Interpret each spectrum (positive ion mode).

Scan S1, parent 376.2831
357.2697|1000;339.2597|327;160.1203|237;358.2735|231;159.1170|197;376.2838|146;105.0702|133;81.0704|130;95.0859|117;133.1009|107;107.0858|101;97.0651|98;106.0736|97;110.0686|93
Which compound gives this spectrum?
Best ion formula, uncertain: C23H38NO3+. Retention 5.3 min.

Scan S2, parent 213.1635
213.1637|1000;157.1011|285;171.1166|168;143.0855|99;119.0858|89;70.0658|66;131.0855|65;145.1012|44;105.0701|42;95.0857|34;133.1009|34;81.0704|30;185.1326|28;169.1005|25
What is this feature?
Precursor loses C3H6 to 171.1166, C4H8 to 157.1011, C5H8 to 145.1012. Small ions: 171.1166 C13H15+, 157.1011 C12H13+, 145.1012 C11H13+, 143.0855 C11H11+, 133.1009 C10H13+, 131.0855 C10H11+, 119.0858 C9H11+, 105.0701 C8H9+, 95.0857 C7H11+, 81.0704 C6H9+. Retention 5.3 min.

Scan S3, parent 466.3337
75.0270|1000 <C3H7S+>;92.0535|335 <C3H10NS+>;430.3129|158 <C27H44NOS+ loss of 2 H2O>;159.1165|110 <C12H15+>;109.1016|101 <C8H13+>;95.0863|99 <C7H11+>;107.0858|73 <C8H11+>;395.2985|71 <C24H43O2S+ loss of C3H5NO>;81.0703|71 <C6H9+>;339.2687|69 <C24H35O+>;418.3327|68 <C26H44NO3+ loss of CH4S>;135.1172|67 <C10H15+>;121.1013|65 <C9H13+>;161.1329|63 <C12H17+>
Annotation?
Tentatively CSCCNC(=O)CCC(C)C1CCC2C3C(O)CC4CC(O)CCC4(C)C3CCC12C or a related isomer (C27H47NO3S, [M+H]+). Retention 5.3 min.
Chance of each structure for C27H47NO3S [M+H]+: CSCCNC(=O)CCC(C)C1CCC2C3C(O)CC4CC(O)CCC4(C)C3CCC12C, p=19%; CSCCNC(=O)CCC(C)C1CCC2C3CCC4CC(O)CCC4(C)C3CC(O)C12C, p=8%; CSCCNC(=O)CCC(C)C1CCC2C3CC(O)C4CC(O)CCC4(C)C3CCC12C (in silico), p=5%; something else, p=68%

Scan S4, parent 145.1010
145.1012|1000 <precursor>;122.0194|180;117.0701|180 <C9H9+ loss of C2H4>;105.0702|114 <C8H9+ loss of C3H4>;129.0704|98 <C10H9+ loss of CH4>;130.0784|77 <C10H10+•>;91.0547|60 <C7H7+ loss of C4H6>;121.9663|48;143.0853|42;97.0080|17;115.0544|15 <C9H7+ loss of C2H6>;128.0624|13;118.0734|13;103.0545|11 <C8H7+ loss of C3H6>
What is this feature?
The ion is C11H13+. Retention 5.2 min.
Chance of each structure for C11H14O [M+H-H2O]+: 4-methyl-1,2,3,4-tetrahydronaphthalen-1-ol, CC1CCC(O)c2ccccc21, p=4%; 1-methyl-3,4-dihydro-2H-naphthalen-1-ol, CC1(O)CCCc2ccccc21, p=4%; 2,2-dimethyl-1,3-dihydroinden-1-ol, CC1(C)Cc2ccccc2C1O, p=3%; something else, p=89%

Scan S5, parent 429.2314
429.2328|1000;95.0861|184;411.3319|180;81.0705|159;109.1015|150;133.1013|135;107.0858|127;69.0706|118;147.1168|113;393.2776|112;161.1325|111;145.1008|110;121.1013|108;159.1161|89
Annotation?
Small ions: 161.1325 C12H17+, 147.1168 C11H15+, 145.1008 C11H13+, 133.1013 C10H13+, 121.1013 C9H13+, 109.1015 C8H13+, 107.0858 C8H11+, 95.0861 C7H11+, 81.0705 C6H9+. Retention 5.3 min.

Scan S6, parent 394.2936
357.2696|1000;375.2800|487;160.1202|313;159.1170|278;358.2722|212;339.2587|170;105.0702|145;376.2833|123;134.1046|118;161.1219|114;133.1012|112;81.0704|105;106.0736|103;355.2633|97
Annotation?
Small ions: 159.1170 C12H15+, 133.1012 C10H13+, 105.0702 C8H9+, 81.0704 C6H9+. Retention 5.3 min.

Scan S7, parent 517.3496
517.3496|1000 <precursor>;315.1924|95 <C18H28NaO3+>;347.2564|47 <C20H36NaO3+>;499.3497|46;109.1020|45 <C8H13+>;183.0990|35 <C8H16NaO3+>;121.1018|29 <C9H13+>;61.9987|24
What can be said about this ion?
[M+Na]+ of C29H50O6; best candidate, uncertain: 28-homobrassinolide, CCC(C(C)C)C(O)C(O)C(C)C1CCC2C3COC(=O)C4CC(O)C(O)CC4(C)C3CCC12C. A better scan would help confirm this. Retention 5.2 min.
Chance of each structure for C29H50O6 [M+Na]+: 28-homobrassinolide, CCC(C(C)C)C(O)C(O)C(C)C1CCC2C3COC(=O)C4CC(O)C(O)CC4(C)C3CCC12C, p=69%; something else, p=31%

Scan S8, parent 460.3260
424.3053|1000 <C24H42NO5+ loss of 2 H2O>;442.3167|427 <C24H44NO6+ loss of H2O>;75.0270|365;209.1322|333 <C16H17+>;394.2952|317 <C23H40NO4+ loss of CH6O3>;406.2946|302 <C24H40NO4+ loss of 3 H2O>;81.0702|208 <C6H9+>;109.1016|164 <C8H13+>;107.0859|154 <C8H11+>;67.0548|148 <C5H7+>;95.0859|138 <C7H11+>;262.2527|136 <C18H32N+>;280.2625|133;149.0962|118 <C10H13O+>
Which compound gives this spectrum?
Best ion formula, uncertain: C24H46NO7+. A better scan would help confirm this. Retention 5.3 min.

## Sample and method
Species: Rattus norvegicus
Mass spectrometer: Q Exactive
Study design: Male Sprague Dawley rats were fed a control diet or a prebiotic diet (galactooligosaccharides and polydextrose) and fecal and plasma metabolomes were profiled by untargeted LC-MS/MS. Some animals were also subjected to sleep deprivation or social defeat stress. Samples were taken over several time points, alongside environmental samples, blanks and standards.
Time: time point 2
Material: feces
Extract: methanol-water methanol-water (1:1)
Method: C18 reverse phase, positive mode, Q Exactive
Strain: Sprague Dawley
Treatment: prebiotic diet (GOS and polydextrose)
Latitude and longitude as deposited: 42.06 N, 87.67 W
Data set: ONR Primary - Stool and Plasma
Accession: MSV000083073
